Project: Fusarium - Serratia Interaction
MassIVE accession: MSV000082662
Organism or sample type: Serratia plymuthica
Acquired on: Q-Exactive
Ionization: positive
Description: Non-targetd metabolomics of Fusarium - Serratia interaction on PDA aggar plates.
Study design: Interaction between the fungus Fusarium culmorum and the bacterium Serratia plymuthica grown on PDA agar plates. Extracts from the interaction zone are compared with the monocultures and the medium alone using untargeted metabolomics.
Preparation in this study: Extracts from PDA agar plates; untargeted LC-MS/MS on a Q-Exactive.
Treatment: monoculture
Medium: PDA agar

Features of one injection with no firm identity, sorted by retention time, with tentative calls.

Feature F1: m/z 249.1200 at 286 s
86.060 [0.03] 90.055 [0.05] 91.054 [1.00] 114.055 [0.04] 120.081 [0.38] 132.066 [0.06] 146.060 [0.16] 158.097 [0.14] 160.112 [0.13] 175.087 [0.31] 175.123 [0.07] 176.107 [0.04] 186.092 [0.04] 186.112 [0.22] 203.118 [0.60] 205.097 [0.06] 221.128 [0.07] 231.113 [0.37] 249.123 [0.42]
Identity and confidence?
By mass alone: 132.066 C5H10NO3+, 120.081 C8H10N+, 91.054 C7H7+, 90.055 C3H8NO2+. Possible markers: 120.081 (phenylalanine immonium), 91.054 (benzyl or tropylium).

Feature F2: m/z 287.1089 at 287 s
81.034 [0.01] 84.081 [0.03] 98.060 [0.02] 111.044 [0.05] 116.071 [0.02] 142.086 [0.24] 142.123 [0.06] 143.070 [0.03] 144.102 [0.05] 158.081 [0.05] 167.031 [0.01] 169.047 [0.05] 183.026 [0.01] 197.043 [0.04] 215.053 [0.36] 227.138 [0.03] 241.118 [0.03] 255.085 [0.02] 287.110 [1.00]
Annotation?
By mass alone: 84.081 C5H10N+.

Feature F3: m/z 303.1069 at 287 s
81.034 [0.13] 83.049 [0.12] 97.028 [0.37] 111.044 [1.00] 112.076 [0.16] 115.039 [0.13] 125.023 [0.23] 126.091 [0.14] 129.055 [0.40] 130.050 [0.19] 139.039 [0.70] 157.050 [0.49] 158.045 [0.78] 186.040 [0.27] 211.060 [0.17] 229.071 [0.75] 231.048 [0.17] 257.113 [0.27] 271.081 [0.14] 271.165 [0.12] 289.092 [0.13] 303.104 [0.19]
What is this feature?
Ion formula probably C11H20NaO8+. This ion alone may not settle the call.
Assigned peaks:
- 81.034 = C5H5O+
- 83.049 = C5H7O+
- 97.028 = C5H5O2+
- 111.044 = C6H7O2+
- 115.039 = C5H7O3+
- 125.023 = C6H5O3+
- 129.055 = C6H9O3+
- 139.039 = C7H7O3+
- 157.050 = C7H9O4+
- 211.060 = C10H11O5+
- 229.071 = C10H13O6+
- 231.048 = C7H12NaO7+
- 303.104 = C11H20NaO8+ (precursor)

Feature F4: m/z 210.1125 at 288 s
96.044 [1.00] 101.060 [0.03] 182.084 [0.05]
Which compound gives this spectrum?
Candidate ion formulas, none certain: C11H16NO3+ 0.80. Top candidate: [M+H]+ of C11H15NO3.

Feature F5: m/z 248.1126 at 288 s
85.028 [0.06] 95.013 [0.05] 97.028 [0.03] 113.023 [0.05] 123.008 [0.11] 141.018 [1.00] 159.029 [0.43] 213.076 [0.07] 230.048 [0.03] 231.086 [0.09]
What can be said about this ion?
Ion C10H18NO6+, likely [M+NH4]+ of C10H14O6; structure open. Some main peaks are unassigned, so the spectrum may be mixed.

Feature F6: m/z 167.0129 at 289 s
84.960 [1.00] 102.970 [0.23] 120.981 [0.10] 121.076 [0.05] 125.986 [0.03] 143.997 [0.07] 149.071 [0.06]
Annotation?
Likely inorganic or metal-containing ion.

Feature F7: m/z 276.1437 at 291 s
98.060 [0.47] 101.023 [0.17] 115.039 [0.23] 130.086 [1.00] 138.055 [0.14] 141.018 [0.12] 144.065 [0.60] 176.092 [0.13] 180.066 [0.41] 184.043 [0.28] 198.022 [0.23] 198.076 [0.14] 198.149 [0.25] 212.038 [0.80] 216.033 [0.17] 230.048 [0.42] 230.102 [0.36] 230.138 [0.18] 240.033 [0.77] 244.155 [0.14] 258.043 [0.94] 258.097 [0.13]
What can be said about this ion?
Ion C12H22NO6+, likely [M+H]+ of C12H21NO6; structure open. This scan alone may not settle the call.
Assigned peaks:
- 98.060 = C5H8NO+
- 101.023 = C4H5O3+
- 115.039 = C5H7O3+
- 130.086 = C6H12NO2+
- 138.055 = C7H8NO2+
- 141.018 = C6H5O4+
- 144.065 = C6H10NO3+
- 176.092 = C7H14NO4+
- 180.066 = C9H10NO3+
- 198.076 = C9H12NO4+
- 198.149 = C11H20NO2+
- 230.102 = C10H16NO5+
- 230.138 = C11H20NO4+

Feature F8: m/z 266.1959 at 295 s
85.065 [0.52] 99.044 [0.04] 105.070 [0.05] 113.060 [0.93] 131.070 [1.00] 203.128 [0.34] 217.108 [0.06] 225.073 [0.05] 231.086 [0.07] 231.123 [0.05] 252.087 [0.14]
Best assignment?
Ion C12H28NO5+, likely [M+NH4]+ of C12H24O5; structure open.
Assigned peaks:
- 85.065 = C5H9O+
- 99.044 = C5H7O2+
- 105.070 = C8H9+
- 113.060 = C6H9O2+
- 131.070 = C6H11O3+
- 203.128 = C10H19O4+

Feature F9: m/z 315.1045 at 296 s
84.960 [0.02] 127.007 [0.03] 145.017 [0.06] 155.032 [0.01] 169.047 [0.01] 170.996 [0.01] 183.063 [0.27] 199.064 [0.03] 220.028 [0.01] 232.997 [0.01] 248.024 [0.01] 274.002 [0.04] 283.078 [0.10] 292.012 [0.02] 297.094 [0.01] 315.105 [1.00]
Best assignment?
Ion C12H20NaO8+, likely [M+Na]+ of C12H20O8; structure open.
Assigned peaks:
- 155.032 = C5H8NaO4+
- 169.047 = C6H10NaO4+
- 183.063 = C7H12NaO4+
- 283.078 = C11H16NaO7+
- 297.094 = C12H18NaO7+
- 315.105 = C12H20NaO8+ (precursor)

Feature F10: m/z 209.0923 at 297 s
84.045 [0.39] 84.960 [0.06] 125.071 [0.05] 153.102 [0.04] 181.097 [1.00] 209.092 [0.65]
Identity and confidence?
[M+H-H2O]+ of C10H14N2O4; a weak lead is Cyclo(Pro-Glu), O=C(O)CCC1NC(=O)C2CCCN2C1=O or something close to it.
Assigned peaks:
- 84.045 = C4H6NO+
- 125.071 = C6H9N2O+
- 181.097 = C9H13N2O2+
- 209.092 = C10H13N2O3+ (precursor)
Structure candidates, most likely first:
- Cyclo(Pro-Glu), O=C(O)CCC1NC(=O)C2CCCN2C1=O as [M+H-H2O]+: 0.51
- 1,7-diazatricyclo[7.3.0.03,7]dodecane-2,6,8-trione, O=C1C2CCC(=O)N2C(=O)C2CCCN12 as [M+H]+: 0.05
- none of these: 0.44

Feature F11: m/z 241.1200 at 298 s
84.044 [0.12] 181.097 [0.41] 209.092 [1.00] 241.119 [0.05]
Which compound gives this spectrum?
Ion C11H17N2O4+, likely [M+H]+ of C11H16N2O4; structure open.
Assigned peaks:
- 84.044 = C4H6NO+
- 181.097 = C9H13N2O2+
- 209.092 = C10H13N2O3+
- 241.119 = C11H17N2O4+ (precursor)

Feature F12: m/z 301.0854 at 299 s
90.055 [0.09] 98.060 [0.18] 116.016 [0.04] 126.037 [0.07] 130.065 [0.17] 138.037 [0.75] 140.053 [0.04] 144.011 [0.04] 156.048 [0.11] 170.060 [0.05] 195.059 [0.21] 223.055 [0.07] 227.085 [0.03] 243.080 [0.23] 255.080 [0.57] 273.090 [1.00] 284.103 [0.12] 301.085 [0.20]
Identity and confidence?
Ion C12H17N2O5S+, likely [M+H]+ of C12H16N2O5S; structure open.
Assigned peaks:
- 90.055 = C3H8NO2+
- 98.060 = C5H8NO+
- 116.016 = C4H6NOS+
- 126.037 = C6H8NS+
- 130.065 = C9H8N+
- 138.037 = C7H8NS+
- 140.053 = C7H10NS+
- 144.011 = C5H6NO2S+
- 156.048 = C7H10NOS+
- 170.060 = C11H8NO+
- 195.059 = C9H11N2OS+
- 223.055 = C10H11N2O2S+
- 243.080 = C10H15N2O3S+
- 255.080 = C11H15N2O3S+
- 273.090 = C11H17N2O4S+
- 301.085 = C12H17N2O5S+ (precursor)

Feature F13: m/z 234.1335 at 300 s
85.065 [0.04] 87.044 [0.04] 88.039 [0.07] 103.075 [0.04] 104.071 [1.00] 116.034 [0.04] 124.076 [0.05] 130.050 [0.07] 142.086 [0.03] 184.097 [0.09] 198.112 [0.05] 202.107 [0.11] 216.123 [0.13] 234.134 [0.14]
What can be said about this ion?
[M+H]+ of C10H19NO5; best candidate, uncertain: Methyl pantothenate, COC(=O)CCNC(=O)C(O)C(C)(C)CO. Class: Carboxylic acids and derivatives.
Assigned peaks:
- 85.065 = C5H9O+
- 88.039 = C3H6NO2+
- 104.071 = C4H10NO2+
- 124.076 = C7H10NO+
- 130.050 = C5H8NO3+
- 184.097 = C9H14NO3+
- 198.112 = C10H16NO3+
- 202.107 = C9H16NO4+
- 216.123 = C10H18NO4+
- 234.134 = C10H20NO5+ (precursor)
Structure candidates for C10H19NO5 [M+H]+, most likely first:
- Methyl pantothenate, COC(=O)CCNC(=O)C(O)C(C)(C)CO: 0.64
- none of these: 0.36

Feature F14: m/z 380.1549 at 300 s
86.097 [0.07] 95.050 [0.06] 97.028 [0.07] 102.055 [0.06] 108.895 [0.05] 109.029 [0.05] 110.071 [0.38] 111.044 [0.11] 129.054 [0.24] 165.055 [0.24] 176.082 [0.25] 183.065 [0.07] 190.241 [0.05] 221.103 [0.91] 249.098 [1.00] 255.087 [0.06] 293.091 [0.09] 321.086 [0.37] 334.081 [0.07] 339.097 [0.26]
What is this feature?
By mass alone: 110.071 C5H8N3+, 109.029 C6H5O2+, 102.055 C4H8NO2+, 95.050 C6H7O+, 86.097 C5H12N+. Possible markers: 110.071 (histidine immonium).

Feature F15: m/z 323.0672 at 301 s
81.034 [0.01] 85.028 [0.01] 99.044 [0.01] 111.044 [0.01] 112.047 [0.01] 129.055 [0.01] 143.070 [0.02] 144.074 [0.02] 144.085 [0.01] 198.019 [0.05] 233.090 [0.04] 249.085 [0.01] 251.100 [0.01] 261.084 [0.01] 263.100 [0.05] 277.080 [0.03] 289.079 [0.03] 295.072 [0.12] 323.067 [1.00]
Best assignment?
Ion formula probably C12H16N2NaO5S+.
Assigned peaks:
- 81.034 = C5H5O+
- 85.028 = C4H5O2+
- 99.044 = C5H7O2+
- 111.044 = C6H7O2+
- 129.055 = C6H9O3+
- 143.070 = C7H11O3+
- 198.019 = C6H9NNaO3S+
- 233.090 = C10H14N2NaO3+
- 249.085 = C10H14N2NaO4+
- 251.100 = C10H16N2NaO4+
- 261.084 = C11H14N2NaO4+
- 263.100 = C11H16N2NaO4+
- 277.080 = C11H14N2NaO5+
- 289.079 = C12H14N2NaO5+
- 295.072 = C11H16N2NaO4S+
- 323.067 = C12H16N2NaO5S+ (precursor)

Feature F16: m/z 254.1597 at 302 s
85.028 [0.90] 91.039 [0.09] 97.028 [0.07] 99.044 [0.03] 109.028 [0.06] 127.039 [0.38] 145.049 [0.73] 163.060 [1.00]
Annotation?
Ion C10H24NO6+, likely [M+NH4]+ of C10H20O6; structure open. Some main peaks are unassigned, so the spectrum may be mixed.

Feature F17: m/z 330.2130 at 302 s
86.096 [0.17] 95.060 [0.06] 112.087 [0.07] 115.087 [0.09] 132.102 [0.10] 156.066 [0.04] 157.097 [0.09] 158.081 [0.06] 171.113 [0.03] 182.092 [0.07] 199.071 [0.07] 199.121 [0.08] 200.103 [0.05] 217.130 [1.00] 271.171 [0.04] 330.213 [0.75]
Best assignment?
Ion formula probably C14H28N5O4+.
Assigned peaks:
- 86.096 = C5H12N+
- 95.060 = C5H7N2+
- 112.087 = C5H10N3+
- 115.087 = C5H11N2O+
- 132.102 = C6H14NO2+
- 157.097 = C7H13N2O2+
- 158.081 = C7H12NO3+
- 182.092 = C8H12N3O2+
- 199.071 = C8H11N2O4+
- 200.103 = C8H14N3O3+
- 217.130 = C8H17N4O3+
- 330.213 = C14H28N5O4+ (precursor)

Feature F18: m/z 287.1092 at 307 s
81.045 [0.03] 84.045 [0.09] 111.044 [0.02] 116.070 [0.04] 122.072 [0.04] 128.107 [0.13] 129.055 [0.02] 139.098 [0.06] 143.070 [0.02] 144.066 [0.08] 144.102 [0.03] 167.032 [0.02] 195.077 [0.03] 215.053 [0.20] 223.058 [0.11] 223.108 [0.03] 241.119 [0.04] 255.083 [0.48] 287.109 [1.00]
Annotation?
Mass differences fit CH4O to 255.083. By mass alone: 143.070 C7H11O3+, 84.045 C4H6NO+, 81.045 C4H5N2+. Possible markers: 84.045 (glutamate or glutamine fragment).

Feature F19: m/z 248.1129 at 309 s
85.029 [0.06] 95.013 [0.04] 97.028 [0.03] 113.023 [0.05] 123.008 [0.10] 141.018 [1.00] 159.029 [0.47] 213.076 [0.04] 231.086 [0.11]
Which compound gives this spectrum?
Ion C10H18NO6+, likely [M+NH4]+ of C10H14O6; structure open. Some main peaks are unassigned, so the spectrum may be mixed.

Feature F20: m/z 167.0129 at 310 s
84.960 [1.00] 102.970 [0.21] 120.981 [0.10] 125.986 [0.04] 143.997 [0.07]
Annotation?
Likely inorganic or metal-containing ion.

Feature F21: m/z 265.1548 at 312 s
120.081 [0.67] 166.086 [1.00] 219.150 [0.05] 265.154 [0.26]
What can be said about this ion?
[M+H]+ of C14H20N2O3; a weak lead is 2-(5-aminopentanoylamino)-3-phenylpropanoic acid, NCCCCC(=O)NC(Cc1ccccc1)C(=O)O or something close to it.
Assigned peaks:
- 120.081 = C8H10N+
- 166.086 = C9H12NO2+
- 219.150 = C13H19N2O+
- 265.154 = C14H21N2O3+ (precursor)
Structure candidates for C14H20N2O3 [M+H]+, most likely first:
- 2-(5-aminopentanoylamino)-3-phenylpropanoic acid, NCCCCC(=O)NC(Cc1ccccc1)C(=O)O: 0.24
- 2-(4-aminopentanoylamino)-3-phenylpropanoic acid, CC(N)CCC(=O)NC(Cc1ccccc1)C(=O)O: 0.11
- 2-[(4-amino-2-methylbutanoyl)amino]-3-phenylpropanoic acid, CC(CCN)C(=O)NC(Cc1ccccc1)C(=O)O: 0.04
- none of these: 0.61

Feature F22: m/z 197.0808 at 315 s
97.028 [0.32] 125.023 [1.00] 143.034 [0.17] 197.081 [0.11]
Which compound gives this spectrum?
Ion C10H13O4+, likely [M+H]+ of C10H12O4; structure open.
Assigned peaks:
- 97.028 = C5H5O2+
- 125.023 = C6H5O3+
- 143.034 = C6H7O4+
- 197.081 = C10H13O4+ (precursor)
